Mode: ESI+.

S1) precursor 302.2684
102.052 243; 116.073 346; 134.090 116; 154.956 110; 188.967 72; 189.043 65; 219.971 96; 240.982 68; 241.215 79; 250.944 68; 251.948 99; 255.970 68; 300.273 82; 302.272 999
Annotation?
Ion formula C17H36NO3+; adduct and structure open. A better scan would help confirm this. Eluted at 7.1 min.

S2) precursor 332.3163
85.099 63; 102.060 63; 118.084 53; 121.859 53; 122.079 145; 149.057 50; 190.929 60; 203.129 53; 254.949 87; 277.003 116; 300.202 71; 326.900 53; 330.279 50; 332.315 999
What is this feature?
Ion formula probably C19H42NO3+. A better scan would help confirm this. Eluted at 7.7 min.

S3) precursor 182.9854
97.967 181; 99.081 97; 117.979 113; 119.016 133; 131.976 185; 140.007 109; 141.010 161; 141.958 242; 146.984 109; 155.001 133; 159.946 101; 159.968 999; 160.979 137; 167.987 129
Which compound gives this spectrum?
Reads as inorganic or metal-containing ion. A better scan would help confirm this. Confidence 0.78. Eluted at 5.7 min.

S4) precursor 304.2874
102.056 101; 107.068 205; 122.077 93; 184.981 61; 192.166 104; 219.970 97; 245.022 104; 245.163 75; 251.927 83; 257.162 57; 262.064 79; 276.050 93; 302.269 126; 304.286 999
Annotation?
Ion formula probably C17H38NO3+. A better scan would help confirm this. Eluted at 6.8 min.

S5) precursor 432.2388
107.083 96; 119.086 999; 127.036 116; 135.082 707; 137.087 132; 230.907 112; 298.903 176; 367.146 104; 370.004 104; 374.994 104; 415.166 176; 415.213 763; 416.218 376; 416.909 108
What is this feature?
Precursor loses NH3 to 415.213. Main product ions: 415.213 C24H31O6+, 135.082 C9H11O+, 119.086 C9H11+. Ion formula probably C24H34NO6+. Confidence 0.83. Eluted at 7.0 min.

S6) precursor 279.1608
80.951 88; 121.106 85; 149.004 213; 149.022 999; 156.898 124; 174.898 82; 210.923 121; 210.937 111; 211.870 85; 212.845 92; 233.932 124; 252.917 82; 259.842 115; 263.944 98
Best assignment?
Ion formula probably C16H23O4+. Eluted at 8.7 min.

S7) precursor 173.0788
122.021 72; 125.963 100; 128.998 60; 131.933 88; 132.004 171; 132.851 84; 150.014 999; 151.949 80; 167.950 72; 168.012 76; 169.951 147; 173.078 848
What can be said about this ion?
Ion formula probably C6H14NaO4+. This spectrum alone may not be enough to confirm it. Much of the strong signal is not assigned to this ion. Eluted at 6.8 min.

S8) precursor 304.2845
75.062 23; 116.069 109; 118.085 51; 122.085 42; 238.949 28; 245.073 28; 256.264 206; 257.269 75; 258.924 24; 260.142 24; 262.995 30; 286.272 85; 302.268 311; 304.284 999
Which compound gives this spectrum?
Ion formula probably C17H38NO3+. A better scan would help confirm this. Eluted at 7.1 min.

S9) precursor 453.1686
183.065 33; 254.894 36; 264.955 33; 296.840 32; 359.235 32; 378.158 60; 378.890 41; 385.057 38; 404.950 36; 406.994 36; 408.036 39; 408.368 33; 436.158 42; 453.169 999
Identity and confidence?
Ion formula probably C24H30KO6+. Another ion of the same compound would help confirm this. Eluted at 7.0 min.

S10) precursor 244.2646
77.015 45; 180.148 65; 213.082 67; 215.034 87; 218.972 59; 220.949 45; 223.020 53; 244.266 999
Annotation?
Ion formula probably C15H34NO+. A better scan would help confirm this. Eluted at 6.8 min.

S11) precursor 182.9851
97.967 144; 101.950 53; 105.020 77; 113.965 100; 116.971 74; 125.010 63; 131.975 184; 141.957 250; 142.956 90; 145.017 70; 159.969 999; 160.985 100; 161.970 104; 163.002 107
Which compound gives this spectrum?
Reads as inorganic or metal-containing ion. Confidence 0.80. Eluted at 5.8 min.

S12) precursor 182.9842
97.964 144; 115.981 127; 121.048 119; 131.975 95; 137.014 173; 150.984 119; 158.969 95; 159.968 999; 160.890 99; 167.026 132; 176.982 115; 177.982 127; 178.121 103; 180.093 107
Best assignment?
Reads as inorganic or metal-containing ion. A better scan would help confirm this. Confidence 0.73. Eluted at 5.7 min.

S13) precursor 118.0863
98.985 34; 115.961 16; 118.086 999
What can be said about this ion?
Ion formula probably C5H12NO2+. A better scan would help confirm this. Eluted at 8.4 min.

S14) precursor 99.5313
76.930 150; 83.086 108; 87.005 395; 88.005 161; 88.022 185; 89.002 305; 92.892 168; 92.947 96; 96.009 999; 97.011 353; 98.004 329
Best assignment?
Unassigned. Eluted at 7.6 min.

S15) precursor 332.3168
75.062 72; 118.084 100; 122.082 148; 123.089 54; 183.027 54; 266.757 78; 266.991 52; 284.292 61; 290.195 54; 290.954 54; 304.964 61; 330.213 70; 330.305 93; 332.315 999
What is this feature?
Ion formula probably C19H42NO3+. A better scan would help confirm this. Eluted at 7.7 min.

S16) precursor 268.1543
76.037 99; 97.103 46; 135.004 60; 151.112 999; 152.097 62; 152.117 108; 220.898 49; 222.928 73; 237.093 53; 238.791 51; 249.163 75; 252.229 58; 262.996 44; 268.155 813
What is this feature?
Fragments: 151.112 C10H15O+, 97.103 C7H13+. Ion formula probably C14H22NO4+. Confidence 0.60. Eluted at 6.1 min.

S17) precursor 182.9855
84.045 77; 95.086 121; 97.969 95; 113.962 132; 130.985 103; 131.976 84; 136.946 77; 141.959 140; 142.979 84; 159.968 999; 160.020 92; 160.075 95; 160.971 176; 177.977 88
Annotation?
Reads as inorganic or metal-containing ion. Confidence 0.80. Eluted at 5.6 min.

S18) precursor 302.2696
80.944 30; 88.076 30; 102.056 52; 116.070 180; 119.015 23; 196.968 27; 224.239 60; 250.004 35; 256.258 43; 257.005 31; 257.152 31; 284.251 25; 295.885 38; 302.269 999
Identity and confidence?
Main product ions: 224.239 C15H30N+, 116.070 C5H10NO2+, 88.076 C4H10NO+. Likely formula C17H35NO3 ([M+H]+, ion C17H36NO3+). Eluted at 7.1 min.

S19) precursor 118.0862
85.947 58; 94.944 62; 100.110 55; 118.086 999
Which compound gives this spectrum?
Ion formula C5H12NO2+; adduct and structure open. Eluted at 7.8 min.

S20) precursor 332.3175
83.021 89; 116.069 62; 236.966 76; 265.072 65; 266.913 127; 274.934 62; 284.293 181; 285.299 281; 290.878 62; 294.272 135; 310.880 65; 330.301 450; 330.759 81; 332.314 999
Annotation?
Ion formula probably C19H42NO3+. A better scan would help confirm this. Eluted at 7.9 min.

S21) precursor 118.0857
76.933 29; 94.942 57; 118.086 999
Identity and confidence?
Ion formula probably C5H12NO2+. A better scan would help confirm this. Eluted at 8.5 min.

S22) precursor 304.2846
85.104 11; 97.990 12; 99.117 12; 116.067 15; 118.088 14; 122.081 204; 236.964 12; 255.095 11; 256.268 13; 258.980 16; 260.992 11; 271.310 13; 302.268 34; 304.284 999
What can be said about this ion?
Assigned ions: 122.081 C4H12NO3+, 118.088 C5H12NO2+, 99.117 C7H15+. Ion formula probably C17H38NO3+. Confidence 0.82. Eluted at 6.9 min.

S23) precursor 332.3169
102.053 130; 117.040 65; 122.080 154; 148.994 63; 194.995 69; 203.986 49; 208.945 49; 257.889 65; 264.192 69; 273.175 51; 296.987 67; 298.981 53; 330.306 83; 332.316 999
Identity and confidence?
Ion formula probably C19H42NO3+. A better scan would help confirm this. Eluted at 7.7 min.

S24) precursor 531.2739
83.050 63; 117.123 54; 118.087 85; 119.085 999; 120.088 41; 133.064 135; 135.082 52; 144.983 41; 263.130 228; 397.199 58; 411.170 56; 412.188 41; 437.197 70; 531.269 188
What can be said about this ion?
Unassigned. Eluted at 7.3 min.

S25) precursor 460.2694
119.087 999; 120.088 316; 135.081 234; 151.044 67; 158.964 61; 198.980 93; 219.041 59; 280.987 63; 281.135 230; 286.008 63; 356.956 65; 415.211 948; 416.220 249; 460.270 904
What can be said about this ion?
Precursor loses C2H7N to 415.211. Eluted at 7.2 min.

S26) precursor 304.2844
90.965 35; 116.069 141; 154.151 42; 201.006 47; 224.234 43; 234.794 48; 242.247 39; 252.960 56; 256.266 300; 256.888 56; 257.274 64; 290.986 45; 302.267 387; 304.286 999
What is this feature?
Fragments: 256.266 C16H34NO+, 242.247 C15H32NO+. Likely formula C17H37NO3 ([M+H]+, ion C17H38NO3+). Eluted at 7.1 min.

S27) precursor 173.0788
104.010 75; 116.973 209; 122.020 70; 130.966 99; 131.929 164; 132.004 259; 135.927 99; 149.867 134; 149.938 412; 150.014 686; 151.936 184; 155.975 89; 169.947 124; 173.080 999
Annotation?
Ion formula probably C6H14NaO4+. This spectrum alone may not be enough to confirm it. Much of the strong signal is not assigned to this ion. Eluted at 7.5 min.

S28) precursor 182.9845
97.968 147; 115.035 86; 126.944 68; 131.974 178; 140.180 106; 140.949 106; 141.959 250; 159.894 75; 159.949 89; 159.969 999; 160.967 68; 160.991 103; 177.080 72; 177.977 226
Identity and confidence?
Reads as inorganic or metal-containing ion. Confidence 0.80. Eluted at 5.5 min.

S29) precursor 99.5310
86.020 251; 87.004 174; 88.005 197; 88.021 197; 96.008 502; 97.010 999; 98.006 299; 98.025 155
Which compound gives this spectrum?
No confident match or formula. Eluted at 8.3 min.

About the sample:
Organism: Mus musculus
Mass spectrometer: maXis
This injection: treatment: saline, no Streptococcus; material: urine
Title: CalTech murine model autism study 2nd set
